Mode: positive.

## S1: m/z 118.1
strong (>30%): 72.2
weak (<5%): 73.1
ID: Tentative composition C5H12NO2+. This scan alone may not settle the call. Observed at 7.1 min. Energy setting: 35.

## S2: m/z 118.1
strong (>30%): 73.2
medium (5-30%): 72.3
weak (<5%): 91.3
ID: Tentative composition C5H12NO2+. This scan alone may not settle the call. Observed at 7.2 min. Energy setting: 35.

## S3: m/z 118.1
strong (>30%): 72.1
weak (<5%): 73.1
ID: Tentative composition C5H12NO2+. Observed at 7.2 min. Energy setting: 35.

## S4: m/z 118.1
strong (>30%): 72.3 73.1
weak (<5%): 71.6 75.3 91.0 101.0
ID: Tentative composition C5H12NO2+. This scan alone may not settle the call. Observed at 7.2 min. Energy setting: 35.

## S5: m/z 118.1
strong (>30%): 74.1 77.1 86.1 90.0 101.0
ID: Tentative composition C5H12NO2+. Observed at 7.2 min. Energy setting: 35.

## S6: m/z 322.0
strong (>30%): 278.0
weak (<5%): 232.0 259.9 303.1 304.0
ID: Reads as inorganic or metal-containing ion. Estimated probability 0.65. Observed at 7.3 min. Energy setting: 35.

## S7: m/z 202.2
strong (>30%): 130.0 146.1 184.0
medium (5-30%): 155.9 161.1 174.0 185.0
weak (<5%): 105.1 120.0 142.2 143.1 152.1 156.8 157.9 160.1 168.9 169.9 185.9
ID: Tentative composition C11H24NO2+. Observed at 7.5 min. Energy setting: 35.

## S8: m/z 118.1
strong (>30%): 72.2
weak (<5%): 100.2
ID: Tentative composition C5H12NO2+. Observed at 7.6 min. Energy setting: 35.

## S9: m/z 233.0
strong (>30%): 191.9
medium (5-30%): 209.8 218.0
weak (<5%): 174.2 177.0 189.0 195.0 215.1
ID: Reads as inorganic or metal-containing ion. Estimated probability 0.80. Observed at 7.8 min. Energy setting: 35.

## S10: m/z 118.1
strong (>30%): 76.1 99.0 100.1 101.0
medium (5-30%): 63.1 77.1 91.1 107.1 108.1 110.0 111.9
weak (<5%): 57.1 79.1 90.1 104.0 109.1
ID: Tentative composition C5H12NO2+. Observed at 8.1 min. Energy setting: 35.

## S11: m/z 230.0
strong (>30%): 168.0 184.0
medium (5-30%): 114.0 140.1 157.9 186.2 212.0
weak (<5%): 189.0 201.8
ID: Reads as inorganic or metal-containing ion. Estimated probability 0.80. Observed at 8.1 min. Energy setting: 35.

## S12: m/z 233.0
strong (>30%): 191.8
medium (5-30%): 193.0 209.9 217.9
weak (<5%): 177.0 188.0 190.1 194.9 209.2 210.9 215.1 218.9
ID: Reads as inorganic or metal-containing ion. This scan alone may not settle the call. Estimated probability 0.78. Observed at 8.3 min. Energy setting: 35.

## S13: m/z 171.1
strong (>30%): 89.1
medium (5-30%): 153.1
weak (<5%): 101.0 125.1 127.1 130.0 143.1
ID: Tentative composition C9H19N2O+. This scan alone may not settle the call. Estimated probability 0.83. Observed at 8.6 min. Energy setting: 35.

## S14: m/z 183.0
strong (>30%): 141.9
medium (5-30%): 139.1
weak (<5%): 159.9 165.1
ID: Reads as inorganic or metal-containing ion. Estimated probability 0.65. Observed at 8.7 min. Energy setting: 35.

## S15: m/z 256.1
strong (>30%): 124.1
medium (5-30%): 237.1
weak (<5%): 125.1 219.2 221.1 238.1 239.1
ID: Tentative composition C11H14NO6+. This scan alone may not settle the call. Observed at 9.0 min. Energy setting: 35.

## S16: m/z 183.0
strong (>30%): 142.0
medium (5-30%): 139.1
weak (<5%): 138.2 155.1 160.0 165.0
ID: Reads as inorganic or metal-containing ion. Estimated probability 0.65. Observed at 9.6 min. Energy setting: 35.

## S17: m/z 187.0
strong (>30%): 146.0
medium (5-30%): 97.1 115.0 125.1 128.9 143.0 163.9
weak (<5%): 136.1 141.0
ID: Reads as inorganic or metal-containing ion. Estimated probability 0.80. Observed at 9.7 min. Energy setting: 35.

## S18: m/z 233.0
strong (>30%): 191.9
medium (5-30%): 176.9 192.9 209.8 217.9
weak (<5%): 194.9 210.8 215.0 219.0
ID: Reads as inorganic or metal-containing ion. This scan alone may not settle the call. Estimated probability 0.78. Observed at 9.7 min. Energy setting: 35.

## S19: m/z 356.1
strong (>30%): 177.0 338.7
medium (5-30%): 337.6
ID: Tentative composition C12H22NO11+. Another ion of the same compound would help confirm this. Observed at 9.8 min. Energy setting: 35.

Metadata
Listed for the study as a whole: Physcomitrium patens, blank sample
MS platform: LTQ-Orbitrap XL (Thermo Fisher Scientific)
Sample: tissue: gametophore; organism: Physcomitrium patens; strain: Gransden
Dataset: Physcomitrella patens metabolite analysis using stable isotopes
